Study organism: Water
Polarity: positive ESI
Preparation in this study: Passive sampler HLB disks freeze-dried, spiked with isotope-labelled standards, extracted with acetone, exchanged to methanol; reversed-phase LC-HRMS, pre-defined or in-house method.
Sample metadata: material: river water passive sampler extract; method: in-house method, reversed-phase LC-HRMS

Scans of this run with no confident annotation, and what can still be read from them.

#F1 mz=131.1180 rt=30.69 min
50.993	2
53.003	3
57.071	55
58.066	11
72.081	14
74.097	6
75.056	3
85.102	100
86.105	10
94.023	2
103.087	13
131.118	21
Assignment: Ion C6H15N2O+, likely [M+H]+ of C6H14N2O; structure open.

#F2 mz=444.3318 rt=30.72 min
57.071	62	C4H9+ from *C(C)(C)C
73.029	2
87.045	5	C4H7O2+
89.060	100
93.070	2
100.113	5
121.065	56	C8H9O+
122.068	2
133.086	53
147.080	8	C10H11O+
149.023	2
165.091	37	C10H13O2+
166.095	3
177.112	5
209.117	12	C12H17O3+
227.127	2
233.190	12	C16H25O+ from *CCOc1ccc(C(C)(C)CC(C)(C)C)cc1
271.154	2
277.216	13
311.294	5	C20H39O2+
315.179	14
316.184	4
Assignment: Likely CC(C)(C)CC(C)(C)c1ccc(OCCOCCOCCOCCOCCO)cc1 (C24H42O6, [M+NH4]+). Estimated probability 0.75.
Ranked candidates for C24H42O6 [M+NH4]+: CC(C)(C)CC(C)(C)c1ccc(OCCOCCOCCOCCOCCO)cc1 (0.75); not listed (0.25)

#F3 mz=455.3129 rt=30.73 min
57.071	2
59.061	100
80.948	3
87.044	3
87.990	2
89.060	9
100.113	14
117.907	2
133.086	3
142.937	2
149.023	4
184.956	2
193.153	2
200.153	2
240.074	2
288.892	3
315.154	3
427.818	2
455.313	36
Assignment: The ion is C27H44NaO4+. This ion alone may not settle the call. Some main peaks are unassigned, so the spectrum may be mixed.

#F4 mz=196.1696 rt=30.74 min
55.055	79	C4H7+
64.958	56
81.070	77	C6H9+
91.054	73	C7H7+
110.134	83
135.840	69
158.153	100	C9H20NO+ (loss of C3H2)
Assignment: Ion formula probably C12H22NO+. Estimated probability 0.79.
Ranked candidates for C12H21NO [M+H]+: C=CC=CCC(C)(C)C(=NO)C(C)C (0.11); [3-(aminomethyl)-3-tricyclo[5.2.1.02,6]decanyl]methanol, NCC1(CO)CCC2C3CCC(C3)C21 (0.05); 4-[(2E)-octa-2,7-dienyl]morpholine, C=CCCCC=CCN1CCOCC1 (0.04); not listed (0.80)

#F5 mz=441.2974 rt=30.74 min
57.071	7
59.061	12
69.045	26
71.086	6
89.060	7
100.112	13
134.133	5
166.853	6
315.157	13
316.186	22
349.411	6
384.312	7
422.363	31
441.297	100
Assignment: Ion formula probably C26H42NaO4+.

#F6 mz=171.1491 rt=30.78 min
55.055	8	C4H7+
58.066	25	C3H8N+
67.055	19	C5H7+
72.045	8	C3H6NO+ (loss of C6H13N)
74.061	84	C3H8NO+ (loss of C6H11N)
83.086	13	C6H11+ (loss of C3H8N2O)
85.065	3
85.102	4	C6H13+ (loss of C3H6N2O)
86.061	17	C4H8NO+ (loss of C5H11N)
89.072	17	C3H9N2O+ (loss of C6H10)
99.081	32	C6H11O+ (loss of C3H8N2)
100.112	100	C6H14N+ (loss of C3H5NO)
101.116	6
109.101	43	C8H13+ (loss of CH6N2O)
112.112	16	C7H14N+ (loss of C2H5NO)
126.091	49	C7H12NO+ (loss of C2H7N)
129.111	4
130.159	39
140.143	9
144.138	11	C8H18NO+ (loss of HCN)
155.106	6
171.149	74	C9H19N2O+ precursor
Assignment: Ion C9H19N2O+, likely [M+H]+ of C9H18N2O; structure open. Estimated probability 0.87.

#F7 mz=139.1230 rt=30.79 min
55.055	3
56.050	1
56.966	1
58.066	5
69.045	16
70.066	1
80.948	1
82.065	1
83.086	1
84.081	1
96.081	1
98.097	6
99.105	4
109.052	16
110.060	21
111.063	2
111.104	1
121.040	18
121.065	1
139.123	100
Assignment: Ion formula probably C8H15N2+. The call may need more than this one scan.

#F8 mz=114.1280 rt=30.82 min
53.003	8
55.055	11	C4H7+ (loss of C3H9N)
56.058	16
58.066	8	C3H8N+ (loss of C4H8)
59.046	5
70.066	45	C4H8N+ (loss of C3H8)
71.086	100	C5H11+ (loss of C2H5N)
74.097	14	C4H12N+ (loss of C3H4)
97.103	5
98.097	26	C6H12N+ (loss of CH4)
98.104	6
Assignment: Ion formula probably C7H16N+. Estimated probability 0.67.

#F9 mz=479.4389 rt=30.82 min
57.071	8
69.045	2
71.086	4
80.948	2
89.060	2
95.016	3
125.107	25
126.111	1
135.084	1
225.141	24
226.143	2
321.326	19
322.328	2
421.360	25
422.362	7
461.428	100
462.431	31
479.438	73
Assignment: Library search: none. No formula scored well. Losses from the precursor: H2O to 461.428. By mass alone: 125.107 C7H13N2+.

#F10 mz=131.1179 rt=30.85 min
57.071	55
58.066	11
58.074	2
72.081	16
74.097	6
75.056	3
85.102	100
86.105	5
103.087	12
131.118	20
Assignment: Ion C6H15N2O+, likely [M+H]+ of C6H14N2O; structure open.

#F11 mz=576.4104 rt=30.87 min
57.071	63	C4H9+ from *C(C)(C)C
58.074	1
59.050	2
87.045	13	C4H7O2+
89.060	100	C4H9O2+ from *CCOCCO
90.064	5
100.112	1
121.065	19	C8H9O+
131.071	1
133.086	44	C6H13O3+ from *CCOCCOCCO
147.081	6	C10H11O+
149.096	3
163.112	1
165.091	13	C10H13O2+
177.112	6	C8H17O4+ from *CCOCCOCCOCCO
191.106	1
209.117	4	C12H17O3+
233.189	12	C16H25O+ from *CCOc1ccc(C(C)(C)CC(C)(C)C)cc1
234.193	1
277.215	15	C18H29O2+ from *CCOCCOc1ccc(C(C)(C)CC(C)(C)C)cc1
278.219	2
Assignment: Likely Anapoe-X-114, CC(C)(C)CC(C)(C)c1ccc(OCCOCCOCCOCCOCCOCCOCCOCCO)cc1 (C30H54O9, [M+NH4]+). Class: Benzene and substituted derivatives. Estimated probability 0.72.
Ranked candidates for C30H54O9 [M+NH4]+: Anapoe-X-114, CC(C)(C)CC(C)(C)c1ccc(OCCOCCOCCOCCOCCOCCOCCOCCO)cc1 (0.72); not listed (0.28)

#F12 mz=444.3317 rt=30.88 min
57.071	67	C4H9+ from *C(C)(C)C
87.045	6	C4H7O2+
89.060	100
93.070	2
100.112	13
101.893	1
121.065	54	C8H9O+
133.086	60
134.089	2
147.080	7	C10H11O+
149.096	2
163.112	2
165.091	38	C10H13O2+
166.094	5
177.112	6
209.117	17	C12H17O3+
210.122	1
233.190	11	C16H25O+ from *CCOc1ccc(C(C)(C)CC(C)(C)C)cc1
271.154	2
277.216	12
315.179	14	C16H27O6+ from *c1ccc(OCCOCCOCCOCCOCCO)cc1
316.186	3
Assignment: Likely CC(C)(C)CC(C)(C)c1ccc(OCCOCCOCCOCCOCCO)cc1 (C24H42O6, [M+NH4]+). Estimated probability 0.75.
Ranked candidates for C24H42O6 [M+NH4]+: CC(C)(C)CC(C)(C)c1ccc(OCCOCCOCCOCCOCCO)cc1 (0.75); not listed (0.25)

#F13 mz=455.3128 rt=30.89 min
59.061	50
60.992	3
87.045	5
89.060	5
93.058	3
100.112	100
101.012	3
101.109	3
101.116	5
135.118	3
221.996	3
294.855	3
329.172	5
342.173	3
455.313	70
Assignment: The ion is C27H44NaO4+. This ion alone may not settle the call. Some main peaks are unassigned, so the spectrum may be mixed.

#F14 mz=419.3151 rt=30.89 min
53.003	2
57.071	52	C4H9+
58.074	2
71.086	100	C5H11+
72.090	4
80.949	2
85.102	48	C6H13+
86.105	2
100.113	2
149.023	45	C8H5O3+
150.027	3
Assignment: Ion C26H43O4+, likely [M+H]+ of C26H42O4; structure open. Estimated probability 0.98.
Ranked candidates for C26H42O4 [M+H]+: Diisononyl phthalate, CC(C)CCCCCCOC(=O)c1ccccc1C(=O)OCCCCCCC(C)C (0.30); Bis(3,5,5-trimethylhexyl) phthalate, CC(CCOC(=O)c1ccccc1C(=O)OCCC(C)CC(C)(C)C)CC(C)(C)C (0.05); bis(2,4-dimethylheptyl) benzene-1,2-dicarboxylate, CCCC(C)CC(C)COC(=O)c1ccccc1C(=O)OCC(C)CC(C)CCC (0.03); not listed (0.62)

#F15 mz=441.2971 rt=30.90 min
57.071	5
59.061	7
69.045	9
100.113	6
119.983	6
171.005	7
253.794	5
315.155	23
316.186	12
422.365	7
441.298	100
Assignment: The ion is C26H42NaO4+.
